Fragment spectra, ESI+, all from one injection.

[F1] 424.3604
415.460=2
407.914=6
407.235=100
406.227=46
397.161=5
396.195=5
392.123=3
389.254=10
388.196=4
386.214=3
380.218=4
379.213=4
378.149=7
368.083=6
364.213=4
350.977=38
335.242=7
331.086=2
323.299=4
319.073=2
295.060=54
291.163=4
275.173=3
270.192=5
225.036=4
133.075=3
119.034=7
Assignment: Tentative composition C22H50NO6+. This scan alone may not settle the call. Some main peaks are unassigned, so the spectrum may be mixed. Observed at 11.6 min.

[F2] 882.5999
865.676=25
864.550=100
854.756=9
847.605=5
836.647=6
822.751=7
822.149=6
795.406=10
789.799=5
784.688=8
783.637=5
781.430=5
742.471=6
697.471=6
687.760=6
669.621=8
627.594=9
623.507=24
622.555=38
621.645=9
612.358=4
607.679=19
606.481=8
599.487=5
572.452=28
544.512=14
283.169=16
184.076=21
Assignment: Tentative composition C52H85NO8P+. Observed at 28.9 min.

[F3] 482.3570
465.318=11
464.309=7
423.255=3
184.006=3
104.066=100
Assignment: Tentative composition C24H53NO6P+. This scan alone may not settle the call. Some main peaks are unassigned, so the spectrum may be mixed. Observed at 19.5 min.

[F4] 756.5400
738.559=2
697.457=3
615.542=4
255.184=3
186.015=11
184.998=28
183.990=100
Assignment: Formula candidates: C40H80NNaO8P+, score 0.18. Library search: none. Observed at 33.3 min.

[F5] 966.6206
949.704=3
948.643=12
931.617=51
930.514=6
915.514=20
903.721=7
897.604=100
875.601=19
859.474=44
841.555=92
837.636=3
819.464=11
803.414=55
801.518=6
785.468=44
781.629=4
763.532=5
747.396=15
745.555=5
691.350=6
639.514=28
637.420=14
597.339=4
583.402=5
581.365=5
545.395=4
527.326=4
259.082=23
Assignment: Tentative composition C56H90NO8P2+. Another ion of the same compound would help confirm this. Observed at 24.9 min.

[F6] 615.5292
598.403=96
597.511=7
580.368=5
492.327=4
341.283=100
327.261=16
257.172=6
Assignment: Tentative composition C40H71O4+. This scan alone may not settle the call. Some main peaks are unassigned, so the spectrum may be mixed. Observed at 26.8 min.

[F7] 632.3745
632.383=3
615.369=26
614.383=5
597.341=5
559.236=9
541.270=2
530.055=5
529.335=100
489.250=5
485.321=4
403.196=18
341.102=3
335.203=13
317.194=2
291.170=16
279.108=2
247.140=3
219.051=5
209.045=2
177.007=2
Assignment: Formula candidates: C35H54NO9+, score 0.11. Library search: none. Observed at 16.1 min.

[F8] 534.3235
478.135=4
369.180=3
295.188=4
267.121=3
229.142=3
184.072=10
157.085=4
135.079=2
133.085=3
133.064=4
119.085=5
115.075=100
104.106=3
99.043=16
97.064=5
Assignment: Formula candidates: C26H48NO10+, score 0.38. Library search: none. Observed at 10.3 min.

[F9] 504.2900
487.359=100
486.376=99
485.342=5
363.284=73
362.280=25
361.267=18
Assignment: Tentative composition C26H43NNaO7+. Some main peaks are unassigned, so the spectrum may be mixed. Observed at 15.7 min.

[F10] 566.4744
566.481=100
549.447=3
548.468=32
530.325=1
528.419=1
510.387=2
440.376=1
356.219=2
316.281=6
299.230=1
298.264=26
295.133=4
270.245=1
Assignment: Losses from the precursor: H2O to 548.468. Formula candidates: C34H64NO5+, score 0.87. If right, neutral C34H60O5, [M+NH4]+. Assuming C34H64NO5+: assigned ions: 549.447 C34H61O5+, 548.468 C34H62NO4+, 316.281 C18H38NO3+. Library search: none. Observed at 30.9 min.

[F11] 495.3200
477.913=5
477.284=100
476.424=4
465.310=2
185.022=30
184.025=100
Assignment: Formula candidates: C30H43N2O4+, score 0.13. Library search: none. Observed at 14.4 min.

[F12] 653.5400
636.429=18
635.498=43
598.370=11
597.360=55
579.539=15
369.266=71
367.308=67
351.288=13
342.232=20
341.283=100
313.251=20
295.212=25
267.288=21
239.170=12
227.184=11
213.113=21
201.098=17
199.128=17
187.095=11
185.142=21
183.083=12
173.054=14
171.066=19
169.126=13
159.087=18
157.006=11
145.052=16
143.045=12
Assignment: Tentative composition C43H73O4+. This scan alone may not settle the call. Some main peaks are unassigned, so the spectrum may be mixed. Observed at 28.5 min.

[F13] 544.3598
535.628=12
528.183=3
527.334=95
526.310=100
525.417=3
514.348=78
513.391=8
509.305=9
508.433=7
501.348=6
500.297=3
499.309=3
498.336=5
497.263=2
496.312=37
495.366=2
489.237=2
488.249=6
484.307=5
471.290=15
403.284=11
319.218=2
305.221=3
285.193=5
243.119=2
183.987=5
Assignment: Losses from the precursor: NH3 to 527.334, CH2O to 514.348. Formula: undetermined. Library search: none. Observed at 13.0 min.

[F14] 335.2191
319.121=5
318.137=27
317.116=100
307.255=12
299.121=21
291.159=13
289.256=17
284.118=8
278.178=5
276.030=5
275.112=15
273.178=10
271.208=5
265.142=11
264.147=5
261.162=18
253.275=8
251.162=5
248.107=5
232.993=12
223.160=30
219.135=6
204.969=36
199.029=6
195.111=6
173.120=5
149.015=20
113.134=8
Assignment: Tentative composition C20H31O4+. This scan alone may not settle the call. Some main peaks are unassigned, so the spectrum may be mixed. Observed at 1.2 min.

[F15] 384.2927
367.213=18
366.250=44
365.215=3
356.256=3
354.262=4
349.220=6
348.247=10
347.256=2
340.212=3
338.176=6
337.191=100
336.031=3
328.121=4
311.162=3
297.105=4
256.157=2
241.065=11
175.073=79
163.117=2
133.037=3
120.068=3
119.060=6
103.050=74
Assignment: Tentative composition C18H42NO7+. This scan alone may not settle the call. Some main peaks are unassigned, so the spectrum may be mixed. Observed at 11.6 min.

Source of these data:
Organism: Homo sapiens
Instrument: LTQ Orbitrap Velos
Study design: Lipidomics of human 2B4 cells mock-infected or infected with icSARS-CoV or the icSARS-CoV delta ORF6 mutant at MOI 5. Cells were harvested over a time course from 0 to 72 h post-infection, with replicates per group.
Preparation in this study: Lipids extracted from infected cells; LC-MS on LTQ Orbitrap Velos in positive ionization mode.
This injection: strain: 2B4; material: cells; treatment: icSARS-CoV infection; method: lipidomics, positive ionization, LTQ Orbitrap Velos; dose: MOI 5; time: 60 h post-infection
Study: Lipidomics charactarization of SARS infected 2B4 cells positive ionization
